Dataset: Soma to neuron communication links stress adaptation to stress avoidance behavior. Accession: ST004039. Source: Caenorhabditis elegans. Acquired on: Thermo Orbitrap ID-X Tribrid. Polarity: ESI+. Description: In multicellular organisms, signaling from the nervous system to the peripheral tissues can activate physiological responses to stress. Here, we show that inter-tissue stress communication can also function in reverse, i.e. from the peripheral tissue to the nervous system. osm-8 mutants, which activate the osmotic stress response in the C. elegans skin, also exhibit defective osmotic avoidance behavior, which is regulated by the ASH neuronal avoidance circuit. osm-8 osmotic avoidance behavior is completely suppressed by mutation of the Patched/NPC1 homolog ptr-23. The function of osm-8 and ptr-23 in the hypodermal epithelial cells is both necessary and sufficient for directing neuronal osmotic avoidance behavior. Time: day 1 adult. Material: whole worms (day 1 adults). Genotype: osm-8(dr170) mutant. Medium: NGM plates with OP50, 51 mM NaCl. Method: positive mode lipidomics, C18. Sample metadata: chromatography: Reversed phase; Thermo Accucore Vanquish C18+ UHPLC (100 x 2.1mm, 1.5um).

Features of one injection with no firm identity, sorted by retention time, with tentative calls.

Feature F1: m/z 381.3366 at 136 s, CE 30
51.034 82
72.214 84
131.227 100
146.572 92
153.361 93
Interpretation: Best ion formula, uncertain: C24H45O3+. A better scan would help confirm this. Much of the strong signal is not assigned to this ion. The spectrum may be mixed.

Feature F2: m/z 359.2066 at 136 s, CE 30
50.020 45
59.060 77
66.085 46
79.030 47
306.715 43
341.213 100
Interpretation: Best ion formula, uncertain: C18H31O7+. Another ion of the same compound would help confirm this. Much of the strong signal is not assigned to this ion. The spectrum may be mixed.

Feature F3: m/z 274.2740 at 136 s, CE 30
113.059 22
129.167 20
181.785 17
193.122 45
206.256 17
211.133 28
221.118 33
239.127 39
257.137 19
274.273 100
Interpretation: Best ion formula, uncertain: C16H36NO2+. Much of the strong signal is not assigned to this ion. The spectrum may be mixed.
